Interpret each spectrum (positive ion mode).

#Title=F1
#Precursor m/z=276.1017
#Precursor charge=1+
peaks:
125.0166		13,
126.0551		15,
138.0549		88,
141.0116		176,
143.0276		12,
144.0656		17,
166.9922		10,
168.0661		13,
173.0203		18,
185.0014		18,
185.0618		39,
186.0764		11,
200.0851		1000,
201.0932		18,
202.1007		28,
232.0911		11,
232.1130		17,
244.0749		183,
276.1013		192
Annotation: Neutral losses: CH4O to 244.0749. Candidate ion formulas, none certain: C10H18N3O4S+ (85% of fragment height). Top candidate: [M+H]+ of C10H17N3O4S. If C10H18N3O4S+: fragment formulas: 244.0749 C9H14N3O3S+, 200.0851 C8H14N3OS+, 141.0116 C5H5N2OS+, 138.0549 C7H8NO2+. Observed at 0.4 min.

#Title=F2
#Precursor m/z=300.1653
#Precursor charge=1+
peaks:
75.0442		39,
81.0336		68 [C5H5O+],
85.0285		436 [C4H5O2+],
87.0440		295 [C4H7O2+],
89.0596		47 [C4H9O2+],
93.0546		55 [C3H9O3+],
97.0283		360 [C5H5O2+],
99.0440		213 [C5H7O2+],
109.0285		79 [C6H5O2+],
127.0390		502 [C6H7O3+],
141.0544		177 [C7H9O3+],
145.0494		939 [C6H9O4+],
153.0546		1000 [C8H9O3+],
159.0653		263 [C7H11O4+],
163.0603		52 [C6H11O5+],
177.0757		449,
183.0652		264 [C9H11O4+],
196.9990		98,
197.0744		135,
201.0760		160 [C9H13O5+],
215.0902		67,
233.1003		58,
256.0727		55,
256.1475		85,
300.1661		55 [C11H26NO8+ (precursor)]
Annotation: Best ion formula, uncertain: C11H26NO8+. This spectrum alone may not be enough to confirm it. Observed at 0.4 min.

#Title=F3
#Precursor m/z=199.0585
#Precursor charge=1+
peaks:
83.0493		14,
84.9598		24,
95.0491		187 [C6H7O+],
95.0604		30,
96.0638		41,
106.9919		22,
109.0284		82 [C6H5O2+],
110.0714		30,
111.0441		49 [C6H7O2+],
111.0747		59,
125.0026		22,
130.9660		17,
130.9817		32,
139.0389		1000 [C7H7O3+],
153.0855		32,
154.1344		11,
155.1376		22,
156.0769		16,
157.0495		45 [C7H9O4+],
157.0801		40,
158.0023		20,
167.0339		273,
199.0577		557 [C7H12NaO5+ (precursor)]
Annotation: Best ion formula, uncertain: C7H12NaO5+. Observed at 0.4 min.

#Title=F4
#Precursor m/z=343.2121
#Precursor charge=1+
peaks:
85.0285		1000 [C4H5O2+],
103.0388		31,
120.9323		21,
141.0543		330 [C7H9O3+],
149.1324		46 [C11H17+],
167.1424		40 [C11H19O+],
222.0296		26,
243.0844		22,
277.9914		25,
343.2108		118 [C18H31O6+ (precursor)]
Annotation: Best ion formula, uncertain: C18H31O6+. Observed at 3.7 min.
Ranked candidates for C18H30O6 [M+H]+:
0.11 10-(3-oxobutanoyloxy)decyl 3-oxobutanoate, CC(=O)CC(=O)OCCCCCCCCCCOC(=O)CC(C)=O
0.89 something else

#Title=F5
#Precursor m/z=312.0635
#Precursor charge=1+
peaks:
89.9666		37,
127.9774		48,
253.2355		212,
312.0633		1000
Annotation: Ion formula C18H11NNaO3+; adduct and structure open. This ion alone may not settle the call. Observed at 3.8 min.

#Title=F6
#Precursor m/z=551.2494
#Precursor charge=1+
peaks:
122.8933		53,
137.0757		50,
325.2349		1000 [C17H34NaO4+],
341.0499		115,
356.9041		58,
551.2498		149 [C23H44NaO11S+ (precursor)]
Annotation: Tentatively the lipid SQMG 14:0 (C23H44O11S, [M+Na]+). Observed at 4.3 min.

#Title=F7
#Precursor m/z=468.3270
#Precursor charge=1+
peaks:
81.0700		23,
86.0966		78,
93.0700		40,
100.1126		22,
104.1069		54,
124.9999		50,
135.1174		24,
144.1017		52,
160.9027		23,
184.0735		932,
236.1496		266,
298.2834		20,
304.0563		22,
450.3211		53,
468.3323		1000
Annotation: Fragments with one fitting formula: 104.1069 C5H14NO+, 86.0966 C5H12N+. Observed at 4.4 min.

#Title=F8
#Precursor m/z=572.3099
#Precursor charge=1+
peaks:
81.0700		263 [C6H9+],
83.0856		205 [C6H11+],
85.1011		34,
93.0700		109 [C7H9+],
95.0856		256 [C7H11+],
97.0647		66 [C6H9O+],
97.1013		158 [C7H13+],
107.0855		87 [C8H11+],
109.0282		37,
109.1012		105 [C8H13+],
111.0806		59 [C7H11O+],
111.1170		56 [C8H15+],
121.1012		503 [C9H13+],
123.1169		189 [C9H15+],
125.0957		27,
135.1170		325 [C10H15+],
137.1325		140 [C10H17+],
139.1123		31,
149.1326		177 [C11H17+],
163.1484		80 [C12H19+],
191.0001		48 [C6H7O5S+],
219.2109		629 [C16H27+],
237.2213		961 [C16H29O+],
251.8820		29,
255.2319		177 [C16H31O2+],
311.2581		1000 [C19H35O3+],
329.2691		247 [C19H37O4+],
393.0370		25,
537.2710		89 [C25H45O10S+]
Annotation: Likely the lipid SQMG 16:1 (C25H46O11S, [M+NH4]+). Observed at 4.5 min.

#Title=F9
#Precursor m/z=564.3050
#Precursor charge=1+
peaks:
79.0542		72 [C6H7+],
86.0966		303 [C5H12N+],
91.0543		81 [C7H7+],
93.0700		67 [C7H9+],
95.0856		66 [C7H11+],
104.1068		84 [C5H14NO+],
105.0700		46 [C8H9+],
106.9267		33,
107.0856		52 [C8H11+],
113.0589		30,
117.0705		62 [C9H9+],
119.0844		54,
145.1010		37,
146.9817		1000 [C2H5NaO4P+],
359.2579		78 [C23H35O3+],
381.2394		360,
491.6648		40,
505.2328		609 [C25H39NaO7P+],
564.3074		186 [C28H48NNaO7P+ (precursor)]
Annotation: Likely the lipid LPC 20:5 (C28H48NO7P, [M+Na]+). Observed at 4.5 min.

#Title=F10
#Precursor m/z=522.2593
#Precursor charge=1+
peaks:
79.0545		33,
81.0701		39,
91.0543		49 [C7H7+],
93.0699		37,
100.9606		25,
105.0701		22,
120.0167		24,
120.9661		105,
131.0855		41 [C10H11+],
145.9978		41 [C2H6NNaO3P+],
164.0084		24,
176.9930		62 [C3H7NaO5P+],
195.0032		97 [C3H9NaO6P+],
273.1343		30,
291.1038		24,
359.2591		32,
381.2404		67,
399.2496		99,
461.2065		287 [C23H35NaO6P+],
479.2173		1000 [C23H37NaO7P+],
522.2579		161 [C25H42NNaO7P+ (precursor)]
Annotation: Tentatively the lipid LPE 20:5 (C25H42NO7P, [M+Na]+). Observed at 4.5 min.

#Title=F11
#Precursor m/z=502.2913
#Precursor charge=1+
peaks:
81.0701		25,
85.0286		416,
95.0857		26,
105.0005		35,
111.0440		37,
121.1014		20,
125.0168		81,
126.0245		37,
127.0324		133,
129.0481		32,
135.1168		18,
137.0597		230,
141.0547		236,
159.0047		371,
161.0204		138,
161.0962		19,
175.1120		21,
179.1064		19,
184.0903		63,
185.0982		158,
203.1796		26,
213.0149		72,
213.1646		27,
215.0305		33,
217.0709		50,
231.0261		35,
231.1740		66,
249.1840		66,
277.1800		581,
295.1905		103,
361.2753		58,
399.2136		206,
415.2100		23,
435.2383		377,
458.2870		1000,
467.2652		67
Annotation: Fragments with one fitting formula: 141.0547 C7H9O3+, 85.0286 C4H5O2+. Observed at 4.6 min.

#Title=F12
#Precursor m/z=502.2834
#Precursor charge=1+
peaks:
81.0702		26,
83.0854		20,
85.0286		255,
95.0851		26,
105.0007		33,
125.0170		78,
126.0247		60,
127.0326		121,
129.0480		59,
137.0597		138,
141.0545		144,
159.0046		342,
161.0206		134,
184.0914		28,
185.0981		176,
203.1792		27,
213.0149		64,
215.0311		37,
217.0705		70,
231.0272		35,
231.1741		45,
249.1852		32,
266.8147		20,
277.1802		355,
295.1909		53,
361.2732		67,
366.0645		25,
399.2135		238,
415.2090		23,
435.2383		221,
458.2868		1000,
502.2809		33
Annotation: Fragments with one fitting formula: 141.0545 C7H9O3+, 85.0286 C4H5O2+. Observed at 4.6 min.

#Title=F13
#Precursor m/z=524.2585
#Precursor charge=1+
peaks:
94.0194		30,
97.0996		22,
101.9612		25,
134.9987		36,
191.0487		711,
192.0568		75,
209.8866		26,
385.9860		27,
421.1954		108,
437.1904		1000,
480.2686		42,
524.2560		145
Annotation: Candidate ion formulas, none certain: C37H34NO2+ (73% of fragment height); C29H38N3O4S+ (83% of fragment height). Top candidate: [M+H]+ of C37H33NO2. If C37H34NO2+: assigned ions: 480.2686 C36H34N+, 437.1904 C33H25O+, 421.1954 C33H25+. Observed at 4.6 min.

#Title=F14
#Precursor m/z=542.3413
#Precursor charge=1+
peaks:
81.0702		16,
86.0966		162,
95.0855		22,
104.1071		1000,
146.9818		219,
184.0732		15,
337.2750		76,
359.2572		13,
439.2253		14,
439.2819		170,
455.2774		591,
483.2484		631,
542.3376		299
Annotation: Fragments with one fitting formula: 104.1071 C5H14NO+, 86.0966 C5H12N+. Possible markers: 104.1071 (choline). Observed at 4.7 min.

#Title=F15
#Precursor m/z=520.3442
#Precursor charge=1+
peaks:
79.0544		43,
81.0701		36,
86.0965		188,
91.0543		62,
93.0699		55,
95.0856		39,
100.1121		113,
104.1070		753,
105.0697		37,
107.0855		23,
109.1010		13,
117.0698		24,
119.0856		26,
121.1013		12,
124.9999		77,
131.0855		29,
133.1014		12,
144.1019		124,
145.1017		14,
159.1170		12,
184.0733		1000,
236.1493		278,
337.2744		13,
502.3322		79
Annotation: Fragments with one fitting formula: 144.1019 C7H14NO2+, 104.1070 C5H14NO+, 100.1121 C6H14N+, 93.0699 C7H9+, 91.0543 C7H7+, 86.0965 C5H12N+. Possible markers: 104.1070 (choline). Observed at 4.7 min.

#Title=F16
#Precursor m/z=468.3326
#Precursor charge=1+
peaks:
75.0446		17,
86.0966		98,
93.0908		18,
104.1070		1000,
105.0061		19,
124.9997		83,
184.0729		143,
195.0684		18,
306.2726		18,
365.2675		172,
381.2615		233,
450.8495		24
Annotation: Candidate ion formulas, none certain: C26H46NO6+ (68% of fragment height). If C26H46NO6+: main product ions: 365.2675 C22H37O4+, 104.1070 C5H14NO+, 86.0966 C5H12N+. Observed at 4.7 min.

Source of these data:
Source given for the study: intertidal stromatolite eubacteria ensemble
Instrument: Q Exactive
Study design: Stromatolite substrate cores from an intertidal barrage pool were sampled in triplicate at flagged sites over two days, with a few samples from a second site. The study profiles metabolites by depth in the core and by pool region, paired with water DOM samples.
Preparation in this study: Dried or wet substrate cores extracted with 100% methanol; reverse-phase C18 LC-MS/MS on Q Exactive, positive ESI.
Material: stromatolite substrate core
Setting: Middle of pool
Time: day 1
Method: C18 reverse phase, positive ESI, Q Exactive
Core depth: top
Extract: methanol (100%)
Study: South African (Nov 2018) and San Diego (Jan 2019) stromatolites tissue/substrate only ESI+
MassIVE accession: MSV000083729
